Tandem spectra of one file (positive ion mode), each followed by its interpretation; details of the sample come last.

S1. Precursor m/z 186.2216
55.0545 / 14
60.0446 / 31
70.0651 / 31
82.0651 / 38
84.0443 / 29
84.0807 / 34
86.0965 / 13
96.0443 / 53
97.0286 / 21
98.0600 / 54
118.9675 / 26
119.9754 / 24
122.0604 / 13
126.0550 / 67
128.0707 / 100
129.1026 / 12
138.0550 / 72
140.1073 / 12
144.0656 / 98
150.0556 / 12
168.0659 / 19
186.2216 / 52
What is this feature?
Best ion formula, uncertain: C12H28N+. A better scan would help confirm this. Much of the strong signal is not assigned to this ion. RT = 62 s

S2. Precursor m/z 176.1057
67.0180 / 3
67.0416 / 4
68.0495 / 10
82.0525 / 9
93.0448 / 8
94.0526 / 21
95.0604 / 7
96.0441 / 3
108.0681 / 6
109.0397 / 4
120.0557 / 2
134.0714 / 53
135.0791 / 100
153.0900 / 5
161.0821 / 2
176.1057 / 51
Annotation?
Small ions: 134.0714 C7H8N3+, 68.0495 C4H6N+. No confident formula. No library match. RT = 62 s

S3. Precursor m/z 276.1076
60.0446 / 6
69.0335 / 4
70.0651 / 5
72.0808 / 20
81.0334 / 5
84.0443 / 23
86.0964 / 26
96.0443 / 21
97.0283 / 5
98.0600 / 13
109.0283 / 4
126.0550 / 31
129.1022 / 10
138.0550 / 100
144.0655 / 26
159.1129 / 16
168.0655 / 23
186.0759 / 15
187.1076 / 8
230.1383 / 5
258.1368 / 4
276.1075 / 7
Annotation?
[M+H-H2O]+ of C11H19NO8; best candidate, uncertain: N-Acetylmuramic Acid, CC(=O)NC1C(O)OC(CO)C(O)C1OC(C)C(=O)O. Class: Organooxygen compounds. Confidence 0.62. RT = 65 s.
Peak assignments: m/z 276.1075 C11H18NO7+ (precursor) | m/z 186.0759 C8H12NO4+ | m/z 168.0655 C8H10NO3+ | m/z 144.0655 C6H10NO3+ | m/z 138.0550 C7H8NO2+ | m/z 126.0550 C6H8NO2+ | m/z 109.0283 C6H5O2+ | m/z 98.0600 C5H8NO+ | m/z 97.0283 C5H5O2+ | m/z 96.0443 C5H6NO+ | m/z 86.0964 C5H12N+ | m/z 84.0443 C4H6NO+ | m/z 81.0334 C5H5O+ | m/z 72.0808 C4H10N+ | m/z 70.0651 C4H8N+ | m/z 60.0446 C2H6NO+
Possible structures (probability): N-Acetylmuramic Acid, CC(=O)NC1C(O)OC(CO)C(O)C1OC(C)C(=O)O as [M+H-H2O]+ 69% | CC(O)=NC1C2OCC(O2)C(O)C1OC(C)C(=O)O as [M+H]+ 18% | something else 13%

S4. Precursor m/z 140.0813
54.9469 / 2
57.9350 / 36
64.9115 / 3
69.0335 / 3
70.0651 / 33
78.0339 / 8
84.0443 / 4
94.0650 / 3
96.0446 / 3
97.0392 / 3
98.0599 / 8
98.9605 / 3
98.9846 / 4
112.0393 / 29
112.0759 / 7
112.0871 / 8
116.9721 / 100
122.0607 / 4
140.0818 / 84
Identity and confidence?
The ion is C6H10N3O+. A better scan would help confirm this. RT = 63 s

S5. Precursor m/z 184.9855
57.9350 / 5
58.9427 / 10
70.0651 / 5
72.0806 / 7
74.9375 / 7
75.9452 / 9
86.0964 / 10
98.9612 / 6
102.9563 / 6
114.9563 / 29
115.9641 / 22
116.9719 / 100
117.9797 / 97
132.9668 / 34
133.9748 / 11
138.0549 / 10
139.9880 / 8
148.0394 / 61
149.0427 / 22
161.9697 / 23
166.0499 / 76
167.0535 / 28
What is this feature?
Likely inorganic or metal-containing ion. A better scan would help confirm this. Confidence 0.78. RT = 63 s

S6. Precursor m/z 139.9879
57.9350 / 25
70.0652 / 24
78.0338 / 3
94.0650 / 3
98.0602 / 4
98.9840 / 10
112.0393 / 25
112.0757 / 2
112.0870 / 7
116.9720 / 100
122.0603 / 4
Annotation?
Likely inorganic or metal-containing ion. Confidence 0.80. RT = 63 s

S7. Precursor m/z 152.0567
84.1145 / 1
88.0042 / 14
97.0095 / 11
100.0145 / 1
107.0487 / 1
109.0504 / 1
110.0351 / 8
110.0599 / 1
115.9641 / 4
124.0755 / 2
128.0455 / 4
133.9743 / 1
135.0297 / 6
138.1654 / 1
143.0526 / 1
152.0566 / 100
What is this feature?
The ion is C5H6N5O+. A better scan would help confirm this. RT = 64 s

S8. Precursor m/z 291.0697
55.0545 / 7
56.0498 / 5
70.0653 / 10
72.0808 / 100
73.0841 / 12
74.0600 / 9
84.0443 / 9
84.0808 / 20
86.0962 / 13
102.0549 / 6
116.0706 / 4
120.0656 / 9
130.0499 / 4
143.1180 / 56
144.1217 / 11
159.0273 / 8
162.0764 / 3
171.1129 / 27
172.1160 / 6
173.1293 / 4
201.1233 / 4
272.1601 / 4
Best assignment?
[M+Na]+ of C10H12N4O5; best candidate, uncertain: Inosine, O=c1nc[nH]c2c1ncn2C1OC(CO)C(O)C1O. A better scan would help confirm this. Confidence 0.61. RT = 63 s.
Peak assignments: m/z 159.0273 C5H4N4NaO+ | m/z 120.0656 C4H10NO3+ | m/z 102.0549 C4H8NO2+ | m/z 84.0808 C5H10N+ | m/z 84.0443 C4H6NO+ | m/z 74.0600 C3H8NO+ | m/z 72.0808 C4H10N+ | m/z 70.0653 C4H8N+ | m/z 56.0498 C3H6N+ | m/z 55.0545 C4H7+
Possible structures for C10H12N4O5 [M+Na]+ (probability): Inosine, O=c1nc[nH]c2c1ncn2C1OC(CO)C(O)C1O 61% | 2-(hydroxymethyl)-5-(7H-purin-6-yloxy)oxolane-3,4-diol, OCC1OC(Oc2ncnc3nc[nH]c23)C(O)C1O 3% | something else 36%

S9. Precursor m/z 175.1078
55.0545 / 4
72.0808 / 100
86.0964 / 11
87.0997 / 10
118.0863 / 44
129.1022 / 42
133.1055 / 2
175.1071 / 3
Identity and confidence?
Likely Gly-Val, CC(C)C(NC(=O)CN)C(=O)O or a close isomer (C7H14N2O3, [M+H]+). Class: Carboxylic acids and derivatives. Confidence 0.80. RT = 64 s.
Peak assignments: m/z 175.1071 C7H15N2O3+ (precursor) | m/z 129.1022 C6H13N2O+ | m/z 118.0863 C5H12NO2+ | m/z 86.0964 C5H12N+ | m/z 72.0808 C4H10N+
Possible structures for C7H14N2O3 [M+H]+ (probability): Gly-Val, CC(C)C(NC(=O)CN)C(=O)O 80% | something else 20%

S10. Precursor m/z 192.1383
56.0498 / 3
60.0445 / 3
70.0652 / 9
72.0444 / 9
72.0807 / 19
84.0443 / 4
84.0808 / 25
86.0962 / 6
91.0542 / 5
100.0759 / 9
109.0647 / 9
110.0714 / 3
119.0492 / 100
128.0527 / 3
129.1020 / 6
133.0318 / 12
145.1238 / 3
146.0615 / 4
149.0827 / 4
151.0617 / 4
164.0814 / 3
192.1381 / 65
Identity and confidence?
[M+H]+ of C12H17NO; best candidate, uncertain: DEET, CCN(CC)C(=O)c1cccc(C)c1. Class: Benzene and substituted derivatives. Confidence 0.63. RT = 62 s.
Peak assignments: m/z 192.1381 C12H18NO+ (precursor) | m/z 119.0492 C8H7O+ | m/z 109.0647 C7H9O+ | m/z 100.0759 C5H10NO+ | m/z 91.0542 C7H7+ | m/z 86.0962 C5H12N+ | m/z 84.0808 C5H10N+ | m/z 84.0443 C4H6NO+ | m/z 72.0807 C4H10N+ | m/z 72.0444 C3H6NO+ | m/z 70.0652 C4H8N+
Possible structures for C12H17NO [M+H]+ (probability): DEET, CCN(CC)C(=O)c1cccc(C)c1 63% | N,N-diethyl-4-methylbenzamide, CCN(CC)C(=O)c1ccc(C)cc1 9% | N,N-diethyl-2-methylbenzamide, CCN(CC)C(=O)c1ccccc1C 5% | something else 23%

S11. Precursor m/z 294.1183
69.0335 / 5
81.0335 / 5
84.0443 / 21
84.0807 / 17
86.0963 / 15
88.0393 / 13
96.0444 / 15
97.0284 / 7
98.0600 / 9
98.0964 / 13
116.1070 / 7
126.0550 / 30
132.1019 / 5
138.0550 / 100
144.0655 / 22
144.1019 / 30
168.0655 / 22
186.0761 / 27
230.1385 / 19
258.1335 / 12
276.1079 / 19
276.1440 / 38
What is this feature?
[M+H]+ of C11H19NO8; best candidate, uncertain: N-Acetylmuramic Acid, CC(=O)NC1C(O)OC(CO)C(O)C1OC(C)C(=O)O. Class: Organooxygen compounds. Confidence 0.61. RT = 65 s.
Peak assignments: m/z 276.1079 C11H18NO7+ | m/z 186.0761 C8H12NO4+ | m/z 168.0655 C8H10NO3+ | m/z 144.1019 C7H14NO2+ | m/z 144.0655 C6H10NO3+ | m/z 138.0550 C7H8NO2+ | m/z 132.1019 C6H14NO2+ | m/z 126.0550 C6H8NO2+ | m/z 116.1070 C6H14NO+ | m/z 98.0964 C6H12N+ | m/z 98.0600 C5H8NO+ | m/z 97.0284 C5H5O2+ | m/z 96.0444 C5H6NO+ | m/z 88.0393 C3H6NO2+ | m/z 86.0963 C5H12N+ | m/z 84.0807 C5H10N+ | m/z 84.0443 C4H6NO+ | m/z 81.0335 C5H5O+ | m/z 69.0335 C4H5O+
Possible structures for C11H19NO8 [M+H]+ (probability): N-Acetylmuramic Acid, CC(=O)NC1C(O)OC(CO)C(O)C1OC(C)C(=O)O 68% | something else 32%

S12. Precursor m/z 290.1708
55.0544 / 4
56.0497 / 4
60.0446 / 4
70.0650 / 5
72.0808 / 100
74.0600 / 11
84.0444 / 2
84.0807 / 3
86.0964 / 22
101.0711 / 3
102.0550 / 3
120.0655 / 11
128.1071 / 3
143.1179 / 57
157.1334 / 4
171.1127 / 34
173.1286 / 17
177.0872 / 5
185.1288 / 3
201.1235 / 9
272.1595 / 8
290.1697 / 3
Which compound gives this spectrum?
[M+H]+ of C12H23N3O5; a weak lead is Val-Ala-Thr, CC(NC(=O)C(N)C(C)C)C(=O)NC(C(=O)O)C(C)O or something close to it. Confidence 0.58. RT = 65 s.
Peak assignments: m/z 290.1697 C12H24N3O5+ (precursor) | m/z 272.1595 C12H22N3O4+ | m/z 201.1235 C9H17N2O3+ | m/z 177.0872 C6H13N2O4+ | m/z 173.1286 C8H17N2O2+ | m/z 171.1127 C8H15N2O2+ | m/z 157.1334 C8H17N2O+ | m/z 143.1179 C7H15N2O+ | m/z 120.0655 C4H10NO3+ | m/z 86.0964 C5H12N+ | m/z 74.0600 C3H8NO+ | m/z 72.0808 C4H10N+ | m/z 70.0650 C4H8N+ | m/z 60.0446 C2H6NO+ | m/z 56.0497 C3H6N+ | m/z 55.0544 C4H7+
Possible structures for C12H23N3O5 [M+H]+ (probability): Val-Ala-Thr, CC(NC(=O)C(N)C(C)C)C(=O)NC(C(=O)O)C(C)O 58% | Ala-Val-Thr, CC(N)C(=O)NC(C(=O)NC(C(=O)O)C(C)O)C(C)C 3% | something else 39%

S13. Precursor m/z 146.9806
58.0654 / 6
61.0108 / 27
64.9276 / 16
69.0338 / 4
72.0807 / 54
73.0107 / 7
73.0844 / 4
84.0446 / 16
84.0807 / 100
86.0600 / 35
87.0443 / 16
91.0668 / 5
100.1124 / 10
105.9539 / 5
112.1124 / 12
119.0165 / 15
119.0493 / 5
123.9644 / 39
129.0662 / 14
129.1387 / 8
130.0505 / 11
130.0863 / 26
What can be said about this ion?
Likely inorganic or metal-containing ion. A better scan would help confirm this. Confidence 0.72. RT = 63 s

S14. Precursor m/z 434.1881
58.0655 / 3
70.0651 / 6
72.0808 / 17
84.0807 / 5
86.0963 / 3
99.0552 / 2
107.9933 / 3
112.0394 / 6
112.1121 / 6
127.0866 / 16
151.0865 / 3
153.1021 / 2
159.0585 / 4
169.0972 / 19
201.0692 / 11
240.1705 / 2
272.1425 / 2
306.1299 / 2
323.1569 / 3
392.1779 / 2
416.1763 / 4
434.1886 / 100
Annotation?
Ion C17H32N5O4S2+, likely [M+H]+ of C17H31N5O4S2; structure open. Class: Carboxylic acids and derivatives. Confidence 0.85. RT = 65 s.
Peak assignments: m/z 434.1886 C17H32N5O4S2+ (precursor) | m/z 392.1779 C15H30N5O3S2+ | m/z 323.1569 C12H27N4O2S2+ | m/z 306.1299 C12H24N3O2S2+ | m/z 272.1425 C12H22N3O2S+ | m/z 240.1705 C12H22N3O2+ | m/z 169.0972 C8H13N2O2+ | m/z 159.0585 C6H11N2OS+ | m/z 153.1021 C8H13N2O+ | m/z 151.0865 C8H11N2O+ | m/z 127.0866 C6H11N2O+ | m/z 112.1121 C7H14N+ | m/z 112.0394 C5H6NO2+ | m/z 107.9933 C2H6NS2+ | m/z 99.0552 C4H7N2O+ | m/z 86.0963 C5H12N+ | m/z 84.0807 C5H10N+ | m/z 72.0808 C4H10N+ | m/z 70.0651 C4H8N+ | m/z 58.0655 C3H8N+

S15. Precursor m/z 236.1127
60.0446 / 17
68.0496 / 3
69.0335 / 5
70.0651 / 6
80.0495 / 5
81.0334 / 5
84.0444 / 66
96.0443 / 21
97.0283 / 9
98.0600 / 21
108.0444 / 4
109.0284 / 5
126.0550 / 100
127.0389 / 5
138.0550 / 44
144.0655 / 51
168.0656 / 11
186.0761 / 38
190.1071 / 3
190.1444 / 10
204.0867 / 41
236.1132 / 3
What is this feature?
Likely Methyl 2-acetamido-2-deoxy-glucopyranoside, COC1OC(CO)C(O)C(O)C1NC(C)=O or a close isomer (C9H17NO6, [M+H]+). Class: Organooxygen compounds. Confidence 0.84. RT = 64 s.
Peak assignments: m/z 236.1132 C9H18NO6+ (precursor) | m/z 204.0867 C8H14NO5+ | m/z 186.0761 C8H12NO4+ | m/z 168.0656 C8H10NO3+ | m/z 144.0655 C6H10NO3+ | m/z 138.0550 C7H8NO2+ | m/z 127.0389 C6H7O3+ | m/z 126.0550 C6H8NO2+ | m/z 109.0284 C6H5O2+ | m/z 108.0444 C6H6NO+ | m/z 98.0600 C5H8NO+ | m/z 97.0283 C5H5O2+ | m/z 96.0443 C5H6NO+ | m/z 84.0444 C4H6NO+ | m/z 81.0334 C5H5O+ | m/z 80.0495 C5H6N+ | m/z 70.0651 C4H8N+ | m/z 69.0335 C4H5O+ | m/z 60.0446 C2H6NO+
Possible structures for C9H17NO6 [M+H]+ (probability): Methyl 2-acetamido-2-deoxy-glucopyranoside, COC1OC(CO)C(O)C(O)C1NC(C)=O 30% | COC1OC(CO)C(O)C(NC(C)=O)C1O 4% | COC1OC(C(O)CO)C(O)C1NC(C)=O 3% | something else 63%

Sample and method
Species: Mus musculus
Instrument: Q Exactive
Study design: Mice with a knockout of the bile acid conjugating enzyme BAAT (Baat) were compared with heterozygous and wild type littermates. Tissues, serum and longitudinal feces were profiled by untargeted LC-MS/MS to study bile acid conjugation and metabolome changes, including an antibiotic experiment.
Material: cecum
Extract: 70% methanol
Data set: BAAT knockout mouse metabolome
MassIVE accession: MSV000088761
